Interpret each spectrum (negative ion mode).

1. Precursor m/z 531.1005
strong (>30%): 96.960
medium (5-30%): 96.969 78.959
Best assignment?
Likely inorganic or metal-containing ion. Collision energy 27.5.

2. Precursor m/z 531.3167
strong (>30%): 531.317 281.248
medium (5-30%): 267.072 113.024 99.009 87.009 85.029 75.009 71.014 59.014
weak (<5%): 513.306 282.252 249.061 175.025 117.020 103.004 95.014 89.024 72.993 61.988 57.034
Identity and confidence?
Ion C27H47O10-, likely [M-H]- of C27H48O10; structure open. Collision energy 27.5.
Possible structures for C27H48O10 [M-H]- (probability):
  CCCCCCCCC=CCCCCCCCC(=O)OCC(O)COC1OC(C(=O)O)C(O)C(O)C1O (in silico): 0.08
  CCCCCCCCC=CCCCCCCCC(=O)OCC(CO)OC1OC(C(=O)O)C(O)C(O)C1O (in silico): 0.05
  CCCCCCCCC=CCCCCCCCC(=O)OC(CO)COC1OC(C(=O)O)C(O)C(O)C1O (in silico): 0.04
  other: 0.83

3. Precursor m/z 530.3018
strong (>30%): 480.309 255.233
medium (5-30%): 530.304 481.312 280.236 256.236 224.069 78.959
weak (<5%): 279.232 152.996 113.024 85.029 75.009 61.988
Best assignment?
Composition C24H50ClNO7P-; not identified further. Collision energy 27.5.

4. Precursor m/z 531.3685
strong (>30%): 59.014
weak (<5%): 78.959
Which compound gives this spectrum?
Best ion formula, uncertain: C32H51O6-. Collision energy 27.5.

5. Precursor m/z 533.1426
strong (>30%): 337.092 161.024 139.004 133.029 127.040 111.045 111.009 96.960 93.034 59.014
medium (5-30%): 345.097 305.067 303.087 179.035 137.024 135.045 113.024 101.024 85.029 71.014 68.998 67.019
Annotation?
Small ions: 127.040 C6H7O3-, 111.045 C6H7O2-, 111.009 C5H3O3-, 101.024 C4H5O3-, 93.034 C6H5O-, 71.014 C3H3O2-, 67.019 C4H3O-, 59.014 C2H3O2-. Collision energy 27.5.

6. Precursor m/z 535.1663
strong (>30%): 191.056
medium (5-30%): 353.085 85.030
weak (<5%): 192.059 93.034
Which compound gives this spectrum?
Best ion formula, uncertain: C22H31O15-. Collision energy 27.5.

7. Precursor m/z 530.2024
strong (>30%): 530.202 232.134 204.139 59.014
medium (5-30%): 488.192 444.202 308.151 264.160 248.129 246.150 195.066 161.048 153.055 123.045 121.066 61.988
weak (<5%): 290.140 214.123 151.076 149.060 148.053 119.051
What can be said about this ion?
Losses from the precursor: C2H2O to 488.192. Small ions: 123.045 C7H7O2-, 121.066 C8H9O-, 59.014 C2H3O2-. Collision energy 27.5.

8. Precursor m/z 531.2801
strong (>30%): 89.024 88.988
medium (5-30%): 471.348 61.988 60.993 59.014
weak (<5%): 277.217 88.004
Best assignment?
Small ions: 89.024 C3H5O3-, 59.014 C2H3O2-. Collision energy 27.5.

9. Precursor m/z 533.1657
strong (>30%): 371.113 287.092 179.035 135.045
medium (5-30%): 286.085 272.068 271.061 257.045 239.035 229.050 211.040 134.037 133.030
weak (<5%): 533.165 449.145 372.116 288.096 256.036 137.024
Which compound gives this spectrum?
Losses from the precursor: C6H10O5 to 371.113. Best ion formula, uncertain: C26H29O12-. Collision energy 27.5.

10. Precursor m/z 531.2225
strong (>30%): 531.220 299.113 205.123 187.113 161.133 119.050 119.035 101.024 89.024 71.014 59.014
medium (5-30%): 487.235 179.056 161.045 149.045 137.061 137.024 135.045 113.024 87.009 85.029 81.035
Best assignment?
Losses from the precursor: CO2 to 487.235. Small ions: 119.035 C4H7O4-, 113.024 C5H5O3-, 101.024 C4H5O3-, 89.024 C3H5O3-, 87.009 C3H3O3-, 85.029 C4H5O2-, 71.014 C3H3O2-, 59.014 C2H3O2-. Collision energy 27.5.

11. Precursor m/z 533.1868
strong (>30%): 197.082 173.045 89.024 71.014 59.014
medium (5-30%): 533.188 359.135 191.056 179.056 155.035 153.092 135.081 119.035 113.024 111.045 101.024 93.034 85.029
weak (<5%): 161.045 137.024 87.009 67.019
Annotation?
Best ion formula, uncertain: C23H33O14-. Collision energy 27.5.

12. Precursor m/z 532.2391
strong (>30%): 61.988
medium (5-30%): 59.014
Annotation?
Best ion formula, uncertain: C24H38NO12-. Collision energy 27.5.

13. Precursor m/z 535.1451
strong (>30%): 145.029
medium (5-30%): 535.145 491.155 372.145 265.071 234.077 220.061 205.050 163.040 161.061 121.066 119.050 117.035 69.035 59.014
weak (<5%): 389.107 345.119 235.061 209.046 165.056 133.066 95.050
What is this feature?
Losses from the precursor: CO2 to 491.155. Tentatively CC1OC(=O)CC2C(C(=O)O)=COC(OC3OC(COC(=O)C=Cc4ccc(O)cc4)C(O)C(O)C3O)C12 or a related isomer (C25H28O13, [M-H]-). Collision energy 27.5.
Possible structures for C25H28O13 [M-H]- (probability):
  CC1OC(=O)CC2C(C(=O)O)=COC(OC3OC(COC(=O)C=Cc4ccc(O)cc4)C(O)C(O)C3O)C12: 0.09
  C=CC1C(OC2OC(COC(=O)C=Cc3ccc(O)cc3)C(O)C(O)C2O)OC=C(C(=O)O)C1CC(=O)O: 0.05
  other: 0.86

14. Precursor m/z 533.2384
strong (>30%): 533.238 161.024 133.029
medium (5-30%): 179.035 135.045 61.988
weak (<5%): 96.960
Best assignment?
Ion C28H37O10-, likely [M-H]- of C28H38O10; structure open. Collision energy 27.5.

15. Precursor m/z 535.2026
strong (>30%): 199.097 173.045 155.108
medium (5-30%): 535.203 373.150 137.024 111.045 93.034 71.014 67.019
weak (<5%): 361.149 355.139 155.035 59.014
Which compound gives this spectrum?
Losses from the precursor: C6H10O5 to 373.150. Small ions: 137.024 C7H5O3-, 111.045 C6H7O2-, 93.034 C6H5O-, 71.014 C3H3O2-, 67.019 C4H3O-. Ranked ion formulas (unconfirmed): C28H31N4O5S- (score 0.09, explains 95%). Collision energy 27.5.

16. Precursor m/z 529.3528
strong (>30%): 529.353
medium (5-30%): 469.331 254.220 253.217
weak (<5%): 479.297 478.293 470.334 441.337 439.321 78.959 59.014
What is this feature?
Losses from the precursor: C2H4O2 to 469.331. Best ion formula, uncertain: C32H49O6-. Collision energy 27.5.

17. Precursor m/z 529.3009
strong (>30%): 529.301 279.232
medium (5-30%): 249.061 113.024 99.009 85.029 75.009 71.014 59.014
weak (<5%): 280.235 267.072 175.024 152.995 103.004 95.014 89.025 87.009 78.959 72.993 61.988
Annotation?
Composition C27H45O10-; not identified further. Class: Fatty Acyls. Collision energy 27.5.

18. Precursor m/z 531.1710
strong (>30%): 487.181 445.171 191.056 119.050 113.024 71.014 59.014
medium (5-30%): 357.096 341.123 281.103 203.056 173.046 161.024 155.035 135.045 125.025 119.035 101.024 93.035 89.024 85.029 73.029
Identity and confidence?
Losses from the precursor: CO2 to 487.181, C3H2O3 to 445.171. Small ions: 119.050 C8H7O-, 113.024 C5H5O3-, 101.024 C4H5O3-, 89.024 C3H5O3-, 85.029 C4H5O2-, 73.029 C3H5O2-, 71.014 C3H3O2-, 59.014 C2H3O2-. Ranked ion formulas (unconfirmed): C28H27N4O5S- (score 0.18, explains 97%). Collision energy 27.5.

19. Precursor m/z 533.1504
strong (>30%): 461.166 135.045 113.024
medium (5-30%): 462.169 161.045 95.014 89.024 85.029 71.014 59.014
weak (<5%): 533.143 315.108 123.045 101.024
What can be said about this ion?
Small ions: 113.024 C5H5O3-, 95.014 C5H3O2-, 89.024 C3H5O3-, 85.029 C4H5O2-, 71.014 C3H3O2-, 59.014 C2H3O2-. Ranked ion formulas (unconfirmed): C27H25N4O6S- (score 0.22, explains 97%). Collision energy 27.5.

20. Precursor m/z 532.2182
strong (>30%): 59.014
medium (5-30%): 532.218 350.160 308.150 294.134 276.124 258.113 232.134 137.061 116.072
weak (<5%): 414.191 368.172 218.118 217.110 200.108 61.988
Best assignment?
Small ions: 116.072 C5H10NO2-, 59.014 C2H3O2-. Collision energy 27.5.

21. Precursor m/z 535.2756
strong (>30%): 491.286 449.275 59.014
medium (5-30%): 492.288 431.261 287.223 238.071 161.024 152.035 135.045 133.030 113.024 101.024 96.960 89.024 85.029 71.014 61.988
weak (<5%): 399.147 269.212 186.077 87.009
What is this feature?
Losses from the precursor: CO2 to 491.286, C3H2O3 to 449.275. Composition C25H43O12-; not identified further. Collision energy 27.5.

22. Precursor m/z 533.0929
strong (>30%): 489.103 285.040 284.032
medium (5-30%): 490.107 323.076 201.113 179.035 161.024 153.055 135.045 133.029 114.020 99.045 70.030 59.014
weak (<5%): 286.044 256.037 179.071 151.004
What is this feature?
Losses from the precursor: CO2 to 489.103. Composition C24H21O14-; not identified further. Collision energy 27.5.

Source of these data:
Source given for the study: Osmanthus fragrans
MS platform: Q Exactive
Data set: Reference metabolome of Osmanthus fragrans, several tissues, redundant spectra removed
